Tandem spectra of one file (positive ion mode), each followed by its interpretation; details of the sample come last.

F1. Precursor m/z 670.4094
strong (>30%): 205.0866 [C12H13O3+] 333.2190 [C19H29N2O3+] 670.4097 [C37H56N3O8+ precursor]
medium (5-30%): 147.0446 [C9H7O2+] 187.0766 [C12H11O2+] 188.1654 [C10H22NO2+] 206.0907 262.1456 [C15H20NO3+] 334.2215 448.3183 [C25H42N3O4+] 537.2985
weak (<5%): 538.3018 652.3989 [C37H54N3O7+ (loss of H2O)]
Best ion formula, uncertain: C37H56N3O8+. RT = 4.0 min

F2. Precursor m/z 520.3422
strong (>30%): 184.0748 [C5H15NO4P+]
medium (5-30%): 104.1086 [C5H14NO+] 125.0016 [C2H6O4P+] 146.9829 185.0782 313.2759 [C19H37O3+] 520.3434 [C26H51NO7P+ precursor]
weak (<5%): 86.0969 [C5H12N+] 258.1135 [C15H16NO3+] 459.2523 502.3335 [C26H49NO6P+ (loss of H2O)]
Tentatively the lipid LPC 18:2 (C26H50NO7P, [M+H]+). RT = 6.5 min

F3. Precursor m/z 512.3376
strong (>30%): 184.0744 [C5H15NO4P+]
medium (5-30%): 104.1076 [C5H14NO+] 185.0780 512.3367 [C24H51NO8P+ precursor]
weak (<5%): 125.0005 [C2H6O4P+] 494.3295 [C24H49NO7P+ (loss of H2O)]
Tentatively the lipid LPC 16:0;O (C24H50NO8P, [M+H]+). RT = 5.5 min

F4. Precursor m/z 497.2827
strong (>30%): 497.2820 [C28H43NaO4P+ precursor]
medium (5-30%): 313.2061 331.2196 332.2209 441.2162 [C24H35NaO4P+ (loss of C4H8)] 442.2231 494.5646
Likely formula C28H43O4P ([M+Na]+, ion C28H43NaO4P+). This ion alone may not settle the call. RT = 8.1 min

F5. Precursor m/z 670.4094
strong (>30%): 205.0871 [C12H13O3+] 333.2186 [C19H29N2O3+] 670.4091 [C37H56N3O8+ precursor]
medium (5-30%): 147.0449 [C9H7O2+] 187.0769 [C12H11O2+] 188.1652 [C10H22NO2+] 206.0907 262.1454 [C15H20NO3+] 334.2205 448.3189 [C25H42N3O4+] 466.3284 [C25H44N3O5+] 537.2971 [C31H41N2O6+ (loss of C6H15NO2)]
weak (<5%): 463.1016 538.2992 652.3976 [C37H54N3O7+ (loss of H2O)]
Best ion formula, uncertain: C37H56N3O8+. RT = 3.9 min

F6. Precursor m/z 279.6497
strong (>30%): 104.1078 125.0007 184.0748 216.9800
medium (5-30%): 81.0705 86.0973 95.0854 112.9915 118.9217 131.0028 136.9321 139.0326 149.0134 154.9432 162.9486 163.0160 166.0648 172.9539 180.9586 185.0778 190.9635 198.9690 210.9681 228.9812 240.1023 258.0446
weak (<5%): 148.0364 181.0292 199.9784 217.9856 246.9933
Unknown. RT = 6.4 min

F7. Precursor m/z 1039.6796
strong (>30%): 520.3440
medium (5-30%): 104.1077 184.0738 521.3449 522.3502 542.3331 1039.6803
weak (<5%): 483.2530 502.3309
Best ion formula, uncertain: C52H101N2O14P2+. Much of the strong signal is not assigned to this ion. RT = 6.5 min

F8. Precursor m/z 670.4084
strong (>30%): 205.0872 [C12H13O3+] 333.2185 [C19H29N2O3+] 670.4088 [C37H56N3O8+ precursor]
medium (5-30%): 147.0448 [C9H7O2+] 187.0759 [C12H11O2+] 188.1666 [C10H22NO2+] 206.0910 262.1450 [C15H20NO3+] 334.2228 448.3197 466.3294 [C25H44N3O5+] 537.2974 [C31H41N2O6+ (loss of C6H15NO2)]
weak (<5%): 263.1472 276.1639 538.2998 652.3942 [C37H54N3O7+ (loss of H2O)]
Best ion formula, uncertain: C37H56N3O8+. RT = 3.9 min

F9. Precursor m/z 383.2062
strong (>30%): 383.2071 [C18H32NaO7+ precursor]
medium (5-30%): 267.1199 [C12H20NaO5+ (loss of C6H12O2)] 281.1357 [C13H22NaO5+ (loss of C5H10O2)] 327.1428 [C14H24NaO7+ (loss of C4H8)]
Likely Tributyl citrate, CCCCOC(=O)CC(O)(CC(=O)OCCCC)C(=O)OCCCC (C18H32O7, [M+Na]+). Likely class: Carboxylic acids and derivatives. RT = 7.1 min.
Structure candidates for C18H32O7 [M+Na]+, most likely first: 0.78 Tributyl citrate, CCCCOC(=O)CC(O)(CC(=O)OCCCC)C(=O)OCCCC | 0.11 tris(2-methylpropyl) 2-hydroxypropane-1,2,3-tricarboxylate, CC(C)COC(=O)CC(O)(CC(=O)OCC(C)C)C(=O)OCC(C)C | 0.11 none of these

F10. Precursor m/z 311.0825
strong (>30%): 108.0449 [C6H6NO+] 156.0122 [C6H6NO2S+ (piece *S(=O)(=O)c1ccc(N)cc1)] 156.0777 [C6H10N3O2+ (piece *Nc1cc(OC)nc(OC)n1)]
medium (5-30%): 92.0499 [C6H6N+ (piece *c1ccc(N)cc1)] 154.0620 [C6H8N3O2+ (piece *Nc1cc(OC)nc(OC)n1)] 155.0695 157.0805 173.0594 218.0240 [C6H8N3O4S+ (piece *S(=O)(=O)Nc1cc(OC)nc(OC)n1)] 245.1045 [C12H13N4O2+ (loss of H2O2S)] 311.0826 [C12H15N4O4S+ precursor]
weak (<5%): 127.0509 [C5H7N2O2+ (loss of C7H8N2O2S)] 230.0813
Likely Sulfadimethoxine, COc1cc(NS(=O)(=O)c2ccc(N)cc2)nc(OC)n1 (C12H14N4O4S, [M+H]+). Likely class: Benzene and substituted derivatives. RT = 4.0 min.
Structure candidates for C12H14N4O4S [M+H]+, most likely first: 0.79 Sulfadimethoxine, COc1cc(NS(=O)(=O)c2ccc(N)cc2)nc(OC)n1 | 0.09 sulphamoprine, COc1cc(OC)nc(NS(=O)(=O)c2ccc(N)cc2)n1 | 0.05 Sulfadoxine, COc1ncnc(NS(=O)(=O)c2ccc(N)cc2)c1OC | 0.07 none of these

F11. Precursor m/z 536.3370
strong (>30%): 184.0746 [C5H15NO4P+]
medium (5-30%): 104.1078 [C5H14NO+] 185.0774 518.3282 [C26H49NO7P+ (loss of H2O)] 519.3273
weak (<5%): 258.1115
Likely formula C26H50NO8P ([M+H]+, ion C26H51NO8P+). Likely class: Glycerophospholipids. RT = 5.4 min

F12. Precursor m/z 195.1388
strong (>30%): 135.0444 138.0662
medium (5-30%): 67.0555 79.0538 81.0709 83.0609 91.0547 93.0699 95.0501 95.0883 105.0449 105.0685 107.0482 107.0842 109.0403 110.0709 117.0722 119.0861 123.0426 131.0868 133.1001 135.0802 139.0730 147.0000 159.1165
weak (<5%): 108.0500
Ion formula C12H19O2+; adduct and structure open. This scan alone may not settle the call. RT = 4.8 min

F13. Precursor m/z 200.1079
strong (>30%): 109.0526 200.1081 [C13H14NO+ precursor]
medium (5-30%): 106.0648 [C7H8N+ (loss of C6H6O)] 107.0726 108.0449 [C6H6NO+ (loss of C7H8)] 110.0565
weak (<5%): 185.0865
[M+H]+ of C13H13NO; a weak lead is 3-(4-methylanilino)phenol, Cc1ccc(Nc2cccc(O)c2)cc1 or something close to it. Likely class: Benzene and substituted derivatives. RT = 5.2 min

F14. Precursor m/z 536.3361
strong (>30%): 184.0744 [C5H15NO4P+]
medium (5-30%): 86.0950 104.1078 [C5H14NO+] 185.0780 518.3248 [C26H49NO7P+ (loss of H2O)] 519.3307
Likely formula C26H50NO8P ([M+H]+, ion C26H51NO8P+). Likely class: Glycerophospholipids. RT = 5.5 min

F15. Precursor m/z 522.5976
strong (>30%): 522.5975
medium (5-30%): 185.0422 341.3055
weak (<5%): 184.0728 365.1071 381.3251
Best ion formula, uncertain: C36H76N+. RT = 9.0 min

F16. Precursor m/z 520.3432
strong (>30%): 146.9824 184.0747 [C5H15NO4P+]
medium (5-30%): 86.0968 [C5H12N+] 104.1081 [C5H14NO+] 125.0003 [C2H6O4P+] 185.0786 313.2769 [C19H37O3+] 314.2793 459.2511 518.3249 520.3453 [C26H51NO7P+ precursor]
Tentatively the lipid LPC 18:2 (C26H50NO7P, [M+H]+). RT = 6.5 min

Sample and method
Source given for the study: food metagenome
Mass spectrometer: maXis
Study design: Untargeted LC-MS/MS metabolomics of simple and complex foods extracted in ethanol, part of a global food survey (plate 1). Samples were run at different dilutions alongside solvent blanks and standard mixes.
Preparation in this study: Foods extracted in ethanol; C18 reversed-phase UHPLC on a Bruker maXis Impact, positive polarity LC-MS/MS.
Sample metadata: dose: 1x dilution; method: C18 RP-UHPLC, positive mode, maXis Impact; extract: ethanol; material: food
Study: FOOD Project - Plate 1
